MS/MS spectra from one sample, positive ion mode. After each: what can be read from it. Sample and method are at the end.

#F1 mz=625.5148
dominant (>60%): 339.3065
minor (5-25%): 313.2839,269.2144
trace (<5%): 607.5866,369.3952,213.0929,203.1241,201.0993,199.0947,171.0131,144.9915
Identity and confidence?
Tentative composition C39H70NaO4+. Another ion of the same compound would help confirm this. It comes off at 71.6 min.

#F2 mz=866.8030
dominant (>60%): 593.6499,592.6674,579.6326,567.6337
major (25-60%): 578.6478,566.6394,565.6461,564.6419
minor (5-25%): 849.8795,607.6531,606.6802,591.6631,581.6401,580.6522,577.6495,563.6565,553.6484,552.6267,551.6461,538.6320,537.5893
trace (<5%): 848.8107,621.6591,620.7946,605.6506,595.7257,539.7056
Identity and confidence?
Tentative composition C54H106NO6+. What was isolated is the M+2 isotope of that ion. It comes off at 71.6 min.

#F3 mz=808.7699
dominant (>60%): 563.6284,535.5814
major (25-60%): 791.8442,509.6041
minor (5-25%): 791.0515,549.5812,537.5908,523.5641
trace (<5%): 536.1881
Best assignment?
Tentative composition C51H102NO5+. A better scan would help confirm this. It comes off at 71.7 min.

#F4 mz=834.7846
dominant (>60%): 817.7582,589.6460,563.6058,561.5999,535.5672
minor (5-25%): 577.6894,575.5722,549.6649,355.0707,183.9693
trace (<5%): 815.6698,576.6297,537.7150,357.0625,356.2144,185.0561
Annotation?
Tentative composition C53H104NO5+. A better scan would help confirm this. It comes off at 71.7 min.

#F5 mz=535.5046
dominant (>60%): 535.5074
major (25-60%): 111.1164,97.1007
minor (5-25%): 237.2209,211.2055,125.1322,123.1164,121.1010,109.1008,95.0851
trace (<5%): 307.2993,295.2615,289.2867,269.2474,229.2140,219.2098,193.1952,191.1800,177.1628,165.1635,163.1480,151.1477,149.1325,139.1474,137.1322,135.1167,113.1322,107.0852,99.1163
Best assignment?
Tentative composition C35H67O3+. (p = 0.58). It comes off at 71.7 min.
Fragment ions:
  95.0851 C7H11+
  97.1007 C7H13+
  109.1008 C8H13+
  111.1164 C8H15+
  121.1010 C9H13+
  123.1164 C9H15+
  125.1322 C9H17+
  135.1167 C10H15+
  137.1322 C10H17+
  149.1325 C11H17+
  151.1477 C11H19+
  163.1480 C12H19+
  211.2055 C14H27O+
  219.2098 C16H27+
  237.2209 C16H29O+
  269.2474 C17H33O2+
  307.2993 C21H39O+
  535.5074 C35H67O3+ (precursor)

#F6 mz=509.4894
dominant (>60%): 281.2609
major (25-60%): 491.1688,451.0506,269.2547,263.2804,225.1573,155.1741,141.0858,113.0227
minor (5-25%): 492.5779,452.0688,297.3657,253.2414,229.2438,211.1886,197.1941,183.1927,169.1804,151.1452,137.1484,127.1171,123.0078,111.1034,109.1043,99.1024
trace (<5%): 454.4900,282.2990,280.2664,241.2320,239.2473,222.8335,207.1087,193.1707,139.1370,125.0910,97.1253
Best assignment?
Tentative composition C33H65O3+. A better scan would help confirm this. Some main peaks are unassigned, so the spectrum may be mixed. It comes off at 71.8 min.

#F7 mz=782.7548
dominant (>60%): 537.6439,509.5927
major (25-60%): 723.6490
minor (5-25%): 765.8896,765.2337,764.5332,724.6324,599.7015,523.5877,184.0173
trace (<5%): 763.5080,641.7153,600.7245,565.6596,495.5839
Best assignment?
Tentative composition C49H100NO5+. It comes off at 71.8 min.

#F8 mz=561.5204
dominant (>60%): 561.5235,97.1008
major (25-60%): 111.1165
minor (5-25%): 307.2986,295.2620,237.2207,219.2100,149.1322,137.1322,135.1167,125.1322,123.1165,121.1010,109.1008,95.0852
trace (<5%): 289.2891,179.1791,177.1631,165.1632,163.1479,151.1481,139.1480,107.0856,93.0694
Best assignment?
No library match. Tentative formulas, best first: C37H69O3+, score 0.87. If C37H69O3+: peaks explained: 307.2986 C21H39O+, 295.2620 C19H35O2+, 289.2891 C21H37+, 237.2207 C16H29O+, 219.2100 C16H27+, 165.1632 C12H21+, 163.1479 C12H19+, 151.1481 C11H19+, 149.1322 C11H17+, 137.1322 C10H17+, 135.1167 C10H15+, 125.1322 C9H17+, 123.1165 C9H15+, 121.1010 C9H13+, 111.1165 C8H15+, 109.1008 C8H13+, 97.1008 C7H13+, 95.0852 C7H11+. It comes off at 71.8 min.

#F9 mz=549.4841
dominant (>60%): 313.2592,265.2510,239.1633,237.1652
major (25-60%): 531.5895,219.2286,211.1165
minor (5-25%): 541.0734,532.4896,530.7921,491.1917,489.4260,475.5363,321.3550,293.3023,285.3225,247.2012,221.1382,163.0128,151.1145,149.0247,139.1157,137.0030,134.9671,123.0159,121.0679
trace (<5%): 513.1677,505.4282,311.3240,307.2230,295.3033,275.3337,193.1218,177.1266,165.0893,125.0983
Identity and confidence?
Composition C35H65O4+; not identified further. A better scan would help confirm this. It comes off at 71.8 min.

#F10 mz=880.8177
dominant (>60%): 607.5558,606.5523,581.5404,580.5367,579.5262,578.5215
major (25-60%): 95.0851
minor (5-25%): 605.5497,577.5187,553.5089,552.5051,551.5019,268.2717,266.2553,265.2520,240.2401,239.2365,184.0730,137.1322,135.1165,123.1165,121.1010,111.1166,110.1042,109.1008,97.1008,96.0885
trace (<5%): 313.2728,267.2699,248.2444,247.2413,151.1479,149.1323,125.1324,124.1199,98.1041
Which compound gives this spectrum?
Tentative composition C55H108NO6+. What was isolated is the M+2 isotope of that ion. It comes off at 71.9 min.

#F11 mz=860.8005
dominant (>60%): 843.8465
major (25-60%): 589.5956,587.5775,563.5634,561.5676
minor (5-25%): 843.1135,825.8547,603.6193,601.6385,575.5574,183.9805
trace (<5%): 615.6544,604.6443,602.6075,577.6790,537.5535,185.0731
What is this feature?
Tentative composition C55H106NO5+. A better scan would help confirm this. It comes off at 71.9 min.

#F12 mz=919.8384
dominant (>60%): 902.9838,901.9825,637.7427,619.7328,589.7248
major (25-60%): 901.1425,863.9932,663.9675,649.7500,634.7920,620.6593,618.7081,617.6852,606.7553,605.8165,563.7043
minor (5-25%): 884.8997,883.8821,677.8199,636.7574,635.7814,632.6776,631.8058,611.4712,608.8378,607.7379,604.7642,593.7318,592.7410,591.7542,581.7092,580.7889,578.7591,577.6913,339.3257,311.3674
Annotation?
Tentative composition C57H111N2O6+. Another ion of the same compound would help confirm this. It comes off at 71.9 min.

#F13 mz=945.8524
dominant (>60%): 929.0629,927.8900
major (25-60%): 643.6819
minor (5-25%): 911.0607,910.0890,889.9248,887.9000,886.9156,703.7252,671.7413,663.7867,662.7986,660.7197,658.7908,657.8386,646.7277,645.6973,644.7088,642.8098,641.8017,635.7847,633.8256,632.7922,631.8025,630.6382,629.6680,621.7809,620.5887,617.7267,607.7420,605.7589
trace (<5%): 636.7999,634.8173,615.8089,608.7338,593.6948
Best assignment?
Tentative composition C59H113N2O6+. Another ion of the same compound would help confirm this. It comes off at 71.9 min.

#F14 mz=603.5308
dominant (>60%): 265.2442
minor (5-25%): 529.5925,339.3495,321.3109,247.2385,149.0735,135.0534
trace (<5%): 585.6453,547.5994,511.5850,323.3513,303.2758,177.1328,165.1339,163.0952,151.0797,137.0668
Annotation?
Tentative composition C39H71O4+. Some main peaks are unassigned, so the spectrum may be mixed. It comes off at 72.0 min.

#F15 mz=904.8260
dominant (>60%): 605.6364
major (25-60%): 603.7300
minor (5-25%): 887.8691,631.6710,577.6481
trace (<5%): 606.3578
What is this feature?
Tentative composition C57H110NO6+. A better scan would help confirm this. It comes off at 72.0 min.

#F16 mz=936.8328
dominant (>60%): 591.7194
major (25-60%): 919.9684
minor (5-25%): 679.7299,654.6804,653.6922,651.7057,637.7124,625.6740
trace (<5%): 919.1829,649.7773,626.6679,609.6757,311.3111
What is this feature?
Tentative composition C61H110NO5+. A better scan would help confirm this. It comes off at 72.1 min.

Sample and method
Species: Homo sapiens
Mass spectrometer: LTQ Orbitrap Velos
Time: 24 hours
Treatment: mock infection
Material: Calu-3 2B4 cells
Method: lipidomics, positive mode
Study: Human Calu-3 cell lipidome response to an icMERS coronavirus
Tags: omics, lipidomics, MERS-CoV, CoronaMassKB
